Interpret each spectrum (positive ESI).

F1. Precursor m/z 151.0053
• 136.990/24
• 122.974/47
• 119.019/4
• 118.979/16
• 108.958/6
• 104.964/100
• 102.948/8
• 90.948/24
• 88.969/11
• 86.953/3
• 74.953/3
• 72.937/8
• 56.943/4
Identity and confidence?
Likely inorganic or metal-containing ion. (p = 0.80). Retention 455 s.

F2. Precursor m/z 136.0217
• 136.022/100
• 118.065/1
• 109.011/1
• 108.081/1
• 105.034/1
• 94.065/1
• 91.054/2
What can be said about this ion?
Ion formula probably C7H6NS+. Retention 466 s.

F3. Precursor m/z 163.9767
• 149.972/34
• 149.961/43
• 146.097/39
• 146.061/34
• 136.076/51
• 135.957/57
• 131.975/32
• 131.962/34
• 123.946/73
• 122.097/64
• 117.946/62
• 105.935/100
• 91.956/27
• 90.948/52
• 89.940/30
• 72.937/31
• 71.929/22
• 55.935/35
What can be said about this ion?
Likely inorganic or metal-containing ion. (p = 0.80). Retention 465 s.

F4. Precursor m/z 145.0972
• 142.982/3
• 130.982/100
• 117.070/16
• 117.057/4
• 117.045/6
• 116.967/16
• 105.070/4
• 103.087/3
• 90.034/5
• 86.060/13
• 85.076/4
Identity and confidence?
Ion C6H13N2O2+, likely [M+H]+ of C6H12N2O2; structure open. Retention 457 s.

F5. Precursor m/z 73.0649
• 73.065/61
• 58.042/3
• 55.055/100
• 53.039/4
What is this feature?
Ion C4H9O+, likely [M+H]+ of C4H8O; structure open. (p = 0.95). Retention 457 s.
Annotated peaks: 55.055: C4H7+; 73.065: C4H9O+ precursor
Chance of each structure for C4H8O [M+H]+: Butanone, CCC(C)=O 47%; 2-methylpropanal, CC(C)C=O 11%; something else 42%

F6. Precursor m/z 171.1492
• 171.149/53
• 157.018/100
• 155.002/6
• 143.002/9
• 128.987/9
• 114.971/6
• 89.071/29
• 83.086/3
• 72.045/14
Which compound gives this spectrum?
Ion formula probably C9H19N2O+. Some main peaks are unassigned, so the spectrum may be mixed. Retention 463 s.

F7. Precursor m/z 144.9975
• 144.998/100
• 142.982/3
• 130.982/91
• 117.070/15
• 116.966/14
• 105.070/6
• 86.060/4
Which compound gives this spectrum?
Likely inorganic or metal-containing ion. (p = 0.80). Retention 468 s.

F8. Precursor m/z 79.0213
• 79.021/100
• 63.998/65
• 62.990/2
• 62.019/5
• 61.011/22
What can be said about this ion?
C2H6OS, seen as [M+H]+; assigned to Dimethyl sulfoxide, C[S+](C)[O-]. (p = 0.90). Retention 467 s.
Annotated peaks: 61.011: C2H5S+; 79.021: C2H7OS+ precursor
Chance of each structure for C2H6OS [M+H]+: Dimethyl sulfoxide, C[S+](C)[O-] 90%; something else 10%

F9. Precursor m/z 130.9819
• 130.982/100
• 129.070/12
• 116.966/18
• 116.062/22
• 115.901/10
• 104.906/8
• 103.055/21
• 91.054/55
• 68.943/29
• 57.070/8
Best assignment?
No formula scored well. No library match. Retention 456 s.

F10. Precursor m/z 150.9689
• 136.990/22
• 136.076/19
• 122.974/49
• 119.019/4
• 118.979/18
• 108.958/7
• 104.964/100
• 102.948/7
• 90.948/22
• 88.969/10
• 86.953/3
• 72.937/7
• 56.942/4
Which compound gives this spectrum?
Likely inorganic or metal-containing ion. (p = 0.80). Retention 462 s.

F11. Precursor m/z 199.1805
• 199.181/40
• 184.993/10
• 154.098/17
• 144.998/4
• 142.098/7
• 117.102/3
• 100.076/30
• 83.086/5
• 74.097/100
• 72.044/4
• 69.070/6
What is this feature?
Tentatively 3-cyclohexyl-1,1-diethylurea, CCN(CC)C(=O)NC1CCCCC1 or a related isomer (C11H22N2O, [M+H]+). (p = 0.50). Retention 469 s.
Annotated peaks: 69.070: C5H9+; 74.097: C4H12N+; 83.086: C6H11+; 100.076: C5H10NO+; 199.181: C11H23N2O+ precursor
Chance of each structure for C11H22N2O [M+H]+: 3-cyclohexyl-1,1-diethylurea, CCN(CC)C(=O)NC1CCCCC1 27%; something else 73%

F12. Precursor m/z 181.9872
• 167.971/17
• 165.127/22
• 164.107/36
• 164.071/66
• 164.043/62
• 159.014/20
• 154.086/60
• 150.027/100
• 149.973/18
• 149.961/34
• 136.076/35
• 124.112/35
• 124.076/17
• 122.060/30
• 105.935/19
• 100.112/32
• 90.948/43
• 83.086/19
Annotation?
Likely inorganic or metal-containing ion. This scan alone may not settle the call. (p = 0.78). Retention 459 s.

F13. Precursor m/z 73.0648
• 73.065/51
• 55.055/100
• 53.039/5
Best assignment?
Ion C4H9O+, likely [M+H]+ of C4H8O; structure open. Class: Organooxygen compounds. (p = 0.95). Retention 468 s.
Annotated peaks: 55.055: C4H7+; 73.065: C4H9O+ precursor
Chance of each structure for C4H8O [M+H]+: Butanone, CCC(C)=O 47%; 2-methylpropanal, CC(C)C=O 11%; something else 42%

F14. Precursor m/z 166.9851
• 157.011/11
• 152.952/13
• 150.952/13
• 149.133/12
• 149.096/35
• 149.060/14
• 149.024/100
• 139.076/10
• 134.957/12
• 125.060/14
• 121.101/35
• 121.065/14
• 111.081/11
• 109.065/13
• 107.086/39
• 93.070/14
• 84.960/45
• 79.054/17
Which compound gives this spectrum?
No formula scored well. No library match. Retention 452 s.

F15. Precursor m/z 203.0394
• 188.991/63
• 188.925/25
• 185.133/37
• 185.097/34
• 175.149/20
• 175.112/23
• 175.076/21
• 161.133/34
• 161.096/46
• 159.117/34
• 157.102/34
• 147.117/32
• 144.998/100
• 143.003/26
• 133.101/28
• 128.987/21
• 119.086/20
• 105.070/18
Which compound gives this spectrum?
By mass alone: 105.070 C8H9+. No formula scored well. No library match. Retention 451 s.

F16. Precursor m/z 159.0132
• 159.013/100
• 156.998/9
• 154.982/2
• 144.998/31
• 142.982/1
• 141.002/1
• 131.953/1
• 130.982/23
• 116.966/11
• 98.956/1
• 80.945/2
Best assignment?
Neutral losses: C2H4 to 130.982, C3H6 to 116.966. No formula scored well. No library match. Retention 458 s.

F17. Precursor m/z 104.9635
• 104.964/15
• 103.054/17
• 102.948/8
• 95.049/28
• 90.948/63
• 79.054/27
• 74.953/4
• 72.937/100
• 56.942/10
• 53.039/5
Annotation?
Likely iron adduct ion: FeCH5O2+. (p = 0.97). Retention 464 s.

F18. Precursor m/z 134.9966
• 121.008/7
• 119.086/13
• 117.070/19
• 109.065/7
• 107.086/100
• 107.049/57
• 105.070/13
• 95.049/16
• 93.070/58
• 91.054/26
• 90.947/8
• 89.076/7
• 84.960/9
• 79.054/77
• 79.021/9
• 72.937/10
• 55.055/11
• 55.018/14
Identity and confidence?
By mass alone: 55.018 C3H3O+. No formula scored well. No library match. Retention 468 s.

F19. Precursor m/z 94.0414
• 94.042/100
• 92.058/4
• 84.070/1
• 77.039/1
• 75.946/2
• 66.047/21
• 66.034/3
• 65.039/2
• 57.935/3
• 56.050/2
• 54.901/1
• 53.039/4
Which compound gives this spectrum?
Neutral losses: CO to 66.047. By mass alone: 77.039 C6H5+, 66.034 C4H4N+, 65.039 C5H5+, 53.039 C4H5+. No formula scored well. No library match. Retention 451 s.

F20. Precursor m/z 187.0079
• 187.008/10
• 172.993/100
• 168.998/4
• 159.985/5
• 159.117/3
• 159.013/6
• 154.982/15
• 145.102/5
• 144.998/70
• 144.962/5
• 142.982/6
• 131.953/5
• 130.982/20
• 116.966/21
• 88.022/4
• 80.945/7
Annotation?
Neutral losses: CH4O to 154.982, C2H2O to 144.998. No formula scored well. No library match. Retention 460 s.

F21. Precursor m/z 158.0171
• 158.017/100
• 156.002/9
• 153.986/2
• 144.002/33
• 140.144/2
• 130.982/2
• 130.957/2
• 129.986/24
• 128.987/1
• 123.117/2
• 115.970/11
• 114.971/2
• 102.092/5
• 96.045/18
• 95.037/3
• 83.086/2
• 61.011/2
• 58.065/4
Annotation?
Neutral losses: C2H4 to 129.986, C3H6 to 115.970. No formula scored well. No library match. Retention 452 s.

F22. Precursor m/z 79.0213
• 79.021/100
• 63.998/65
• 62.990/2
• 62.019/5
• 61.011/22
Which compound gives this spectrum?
C2H6OS, seen as [M+H]+; assigned to Dimethyl sulfoxide, C[S+](C)[O-]. (p = 0.90). Retention 456 s.
Annotated peaks: 61.011: C2H5S+; 79.021: C2H7OS+ precursor
Chance of each structure for C2H6OS [M+H]+: Dimethyl sulfoxide, C[S+](C)[O-] 90%; something else 10%

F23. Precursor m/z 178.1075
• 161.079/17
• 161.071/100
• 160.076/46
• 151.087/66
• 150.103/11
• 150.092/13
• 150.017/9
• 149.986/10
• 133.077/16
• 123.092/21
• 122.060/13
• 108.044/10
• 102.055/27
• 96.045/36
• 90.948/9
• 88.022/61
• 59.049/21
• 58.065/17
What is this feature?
By mass alone: 150.103 C8H12N3+, 133.077 C8H9N2+, 123.092 C7H11N2+, 102.055 C4H8NO2+, 59.049 C3H7O+, 58.065 C3H8N+. No formula scored well. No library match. Retention 467 s.

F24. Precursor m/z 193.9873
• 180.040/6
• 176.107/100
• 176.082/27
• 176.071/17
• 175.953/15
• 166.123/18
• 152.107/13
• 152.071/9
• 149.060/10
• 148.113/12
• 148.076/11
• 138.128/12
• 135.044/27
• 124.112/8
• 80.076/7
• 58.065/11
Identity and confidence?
No formula scored well. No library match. Retention 459 s.

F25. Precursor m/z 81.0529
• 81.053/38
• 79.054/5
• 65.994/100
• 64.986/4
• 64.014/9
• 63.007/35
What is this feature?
Ion formula probably C5H6N+. What was isolated is the M+1 isotope of that ion. Retention 457 s.

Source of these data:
Acquired on: Q Exactive HF
Extract: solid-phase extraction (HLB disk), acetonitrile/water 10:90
Material: river surface water
Method: LC-HRMS Q Exactive HF, positive mode
Setting: river, Luxembourg monitoring
Project: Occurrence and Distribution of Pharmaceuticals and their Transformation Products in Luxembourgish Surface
